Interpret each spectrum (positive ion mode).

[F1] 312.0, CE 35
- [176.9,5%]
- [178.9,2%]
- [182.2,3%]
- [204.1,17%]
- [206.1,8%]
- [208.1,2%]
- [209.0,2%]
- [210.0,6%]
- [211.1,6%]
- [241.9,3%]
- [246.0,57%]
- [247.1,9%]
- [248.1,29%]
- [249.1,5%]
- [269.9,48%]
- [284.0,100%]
Reads as inorganic or metal-containing ion. This scan alone may not settle the call. Eluted at 162 s.

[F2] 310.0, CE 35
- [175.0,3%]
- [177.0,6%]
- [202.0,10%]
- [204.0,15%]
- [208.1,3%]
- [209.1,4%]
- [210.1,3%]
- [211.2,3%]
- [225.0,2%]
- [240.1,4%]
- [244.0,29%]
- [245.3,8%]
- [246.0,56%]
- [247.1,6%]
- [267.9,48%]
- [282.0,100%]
Reads as inorganic or metal-containing ion. This scan alone may not settle the call. Eluted at 172 s.

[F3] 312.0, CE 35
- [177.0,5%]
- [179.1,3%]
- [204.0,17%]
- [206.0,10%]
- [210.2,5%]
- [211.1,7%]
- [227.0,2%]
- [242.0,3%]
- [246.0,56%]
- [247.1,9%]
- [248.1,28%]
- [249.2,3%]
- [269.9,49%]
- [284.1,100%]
Reads as inorganic or metal-containing ion. This scan alone may not settle the call. Eluted at 174 s.

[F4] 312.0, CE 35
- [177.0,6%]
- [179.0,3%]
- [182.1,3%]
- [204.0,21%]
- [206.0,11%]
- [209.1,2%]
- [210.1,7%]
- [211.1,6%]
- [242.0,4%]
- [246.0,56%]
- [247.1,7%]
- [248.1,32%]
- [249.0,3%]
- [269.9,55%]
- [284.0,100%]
Reads as inorganic or metal-containing ion. This scan alone may not settle the call. Eluted at 160 s.

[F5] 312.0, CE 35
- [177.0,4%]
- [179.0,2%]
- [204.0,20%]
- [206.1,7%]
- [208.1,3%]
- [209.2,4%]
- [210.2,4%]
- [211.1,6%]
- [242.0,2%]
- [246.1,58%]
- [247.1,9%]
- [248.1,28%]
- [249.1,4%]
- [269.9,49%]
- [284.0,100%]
Reads as inorganic or metal-containing ion. This scan alone may not settle the call. Eluted at 172 s.

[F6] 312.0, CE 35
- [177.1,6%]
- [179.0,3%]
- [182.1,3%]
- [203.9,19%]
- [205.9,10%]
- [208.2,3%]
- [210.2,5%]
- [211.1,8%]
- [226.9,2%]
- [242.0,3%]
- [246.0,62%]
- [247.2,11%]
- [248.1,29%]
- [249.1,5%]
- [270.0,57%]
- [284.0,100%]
Reads as inorganic or metal-containing ion. This scan alone may not settle the call. Eluted at 171 s.

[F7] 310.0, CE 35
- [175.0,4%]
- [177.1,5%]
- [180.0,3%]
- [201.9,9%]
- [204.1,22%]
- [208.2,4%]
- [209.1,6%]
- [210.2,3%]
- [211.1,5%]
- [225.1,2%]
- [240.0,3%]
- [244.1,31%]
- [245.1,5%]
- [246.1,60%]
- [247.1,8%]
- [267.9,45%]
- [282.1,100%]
Reads as inorganic or metal-containing ion. This scan alone may not settle the call. Eluted at 164 s.

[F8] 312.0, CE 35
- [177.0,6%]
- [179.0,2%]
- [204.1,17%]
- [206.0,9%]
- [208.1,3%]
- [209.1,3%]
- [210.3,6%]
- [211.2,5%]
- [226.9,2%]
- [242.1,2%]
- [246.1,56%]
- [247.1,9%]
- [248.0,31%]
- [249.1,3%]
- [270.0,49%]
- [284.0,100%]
Reads as inorganic or metal-containing ion. This scan alone may not settle the call. Eluted at 168 s.

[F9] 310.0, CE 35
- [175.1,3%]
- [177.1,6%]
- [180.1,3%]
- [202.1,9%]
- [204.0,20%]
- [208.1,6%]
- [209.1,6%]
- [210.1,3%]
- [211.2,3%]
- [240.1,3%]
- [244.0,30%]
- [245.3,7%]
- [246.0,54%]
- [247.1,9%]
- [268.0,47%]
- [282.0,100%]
Reads as inorganic or metal-containing ion. This scan alone may not settle the call. Eluted at 175 s.

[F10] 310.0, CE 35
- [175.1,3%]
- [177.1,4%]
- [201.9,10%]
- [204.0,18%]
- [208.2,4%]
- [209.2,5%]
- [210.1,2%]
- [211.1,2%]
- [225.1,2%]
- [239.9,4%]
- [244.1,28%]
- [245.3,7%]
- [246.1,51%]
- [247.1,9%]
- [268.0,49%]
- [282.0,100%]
Reads as inorganic or metal-containing ion. This scan alone may not settle the call. Eluted at 158 s.

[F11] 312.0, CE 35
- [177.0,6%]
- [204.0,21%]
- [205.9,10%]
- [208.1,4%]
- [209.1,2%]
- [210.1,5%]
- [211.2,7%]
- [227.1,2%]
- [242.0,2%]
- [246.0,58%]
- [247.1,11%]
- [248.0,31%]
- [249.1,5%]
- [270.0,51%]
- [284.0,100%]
Reads as inorganic or metal-containing ion. This scan alone may not settle the call. Eluted at 166 s.

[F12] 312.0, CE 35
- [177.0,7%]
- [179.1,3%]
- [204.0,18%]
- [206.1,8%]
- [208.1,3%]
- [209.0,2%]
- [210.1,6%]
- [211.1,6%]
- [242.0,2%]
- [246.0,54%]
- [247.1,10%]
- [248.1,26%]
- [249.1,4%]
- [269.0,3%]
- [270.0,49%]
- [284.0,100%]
Reads as inorganic or metal-containing ion. Eluted at 157 s.

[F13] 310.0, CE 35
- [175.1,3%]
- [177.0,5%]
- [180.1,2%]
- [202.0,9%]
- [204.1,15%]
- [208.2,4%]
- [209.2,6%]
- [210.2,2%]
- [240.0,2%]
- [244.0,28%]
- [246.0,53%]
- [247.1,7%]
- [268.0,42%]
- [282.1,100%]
Reads as inorganic or metal-containing ion. This scan alone may not settle the call. Eluted at 173 s.

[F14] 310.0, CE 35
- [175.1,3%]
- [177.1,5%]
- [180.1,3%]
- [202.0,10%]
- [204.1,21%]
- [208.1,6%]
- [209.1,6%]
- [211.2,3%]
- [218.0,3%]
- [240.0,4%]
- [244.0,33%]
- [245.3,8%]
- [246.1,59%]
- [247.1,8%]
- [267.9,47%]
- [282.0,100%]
Reads as inorganic or metal-containing ion. This scan alone may not settle the call. Eluted at 163 s.

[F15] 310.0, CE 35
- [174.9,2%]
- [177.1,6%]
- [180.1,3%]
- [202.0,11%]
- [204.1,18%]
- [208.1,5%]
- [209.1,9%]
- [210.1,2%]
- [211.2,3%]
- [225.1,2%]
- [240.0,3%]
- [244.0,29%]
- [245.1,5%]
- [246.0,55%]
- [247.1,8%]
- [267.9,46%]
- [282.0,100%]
Reads as inorganic or metal-containing ion. This scan alone may not settle the call. Eluted at 168 s.

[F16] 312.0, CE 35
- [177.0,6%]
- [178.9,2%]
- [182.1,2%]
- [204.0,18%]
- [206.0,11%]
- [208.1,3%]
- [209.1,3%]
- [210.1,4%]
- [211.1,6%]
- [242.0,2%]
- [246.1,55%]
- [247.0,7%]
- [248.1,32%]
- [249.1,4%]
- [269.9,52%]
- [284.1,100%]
Reads as inorganic or metal-containing ion. This scan alone may not settle the call. Eluted at 169 s.

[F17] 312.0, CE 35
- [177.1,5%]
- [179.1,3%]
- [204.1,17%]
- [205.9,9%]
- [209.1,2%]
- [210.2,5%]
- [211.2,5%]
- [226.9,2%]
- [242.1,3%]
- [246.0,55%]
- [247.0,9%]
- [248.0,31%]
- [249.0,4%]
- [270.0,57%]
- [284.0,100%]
Reads as inorganic or metal-containing ion. This scan alone may not settle the call. Eluted at 159 s.

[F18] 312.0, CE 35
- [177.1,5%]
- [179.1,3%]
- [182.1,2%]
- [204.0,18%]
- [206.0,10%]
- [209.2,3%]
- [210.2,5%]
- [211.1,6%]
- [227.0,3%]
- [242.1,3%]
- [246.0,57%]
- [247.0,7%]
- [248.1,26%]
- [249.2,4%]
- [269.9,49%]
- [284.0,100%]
Reads as inorganic or metal-containing ion. This scan alone may not settle the call. Eluted at 163 s.

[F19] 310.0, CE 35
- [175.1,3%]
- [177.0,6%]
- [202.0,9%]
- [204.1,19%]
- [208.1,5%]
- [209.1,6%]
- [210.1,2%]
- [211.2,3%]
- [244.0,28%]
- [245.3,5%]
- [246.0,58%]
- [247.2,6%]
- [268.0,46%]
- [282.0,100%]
Reads as inorganic or metal-containing ion. This scan alone may not settle the call. Eluted at 161 s.

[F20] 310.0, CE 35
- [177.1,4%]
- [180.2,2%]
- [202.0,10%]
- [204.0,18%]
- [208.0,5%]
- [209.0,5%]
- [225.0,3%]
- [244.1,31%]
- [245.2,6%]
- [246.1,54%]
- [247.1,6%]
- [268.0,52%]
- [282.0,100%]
Reads as inorganic or metal-containing ion. This scan alone may not settle the call. Eluted at 170 s.

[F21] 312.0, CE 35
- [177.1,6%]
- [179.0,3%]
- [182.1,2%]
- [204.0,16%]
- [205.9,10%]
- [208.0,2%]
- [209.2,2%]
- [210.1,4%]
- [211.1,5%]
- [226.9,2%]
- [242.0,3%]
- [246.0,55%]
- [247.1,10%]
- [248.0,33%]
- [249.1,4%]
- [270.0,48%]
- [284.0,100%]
Reads as inorganic or metal-containing ion. This scan alone may not settle the call. Eluted at 164 s.

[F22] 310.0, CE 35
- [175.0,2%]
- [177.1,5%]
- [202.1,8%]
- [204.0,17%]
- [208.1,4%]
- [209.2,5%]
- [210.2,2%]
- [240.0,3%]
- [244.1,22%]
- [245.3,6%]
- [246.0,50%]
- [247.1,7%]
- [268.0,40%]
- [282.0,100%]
Reads as inorganic or metal-containing ion. This scan alone may not settle the call. Eluted at 159 s.

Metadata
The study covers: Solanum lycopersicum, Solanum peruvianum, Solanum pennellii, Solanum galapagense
Acquired on: LTQ-FT (Thermo Fisher Scientific)
Run details: cultivar: Micro-Tom; tissue: fruit; organism: Solanum lycopersicum
Dataset: Comparison of fruit metabolites among tomato varieties 2
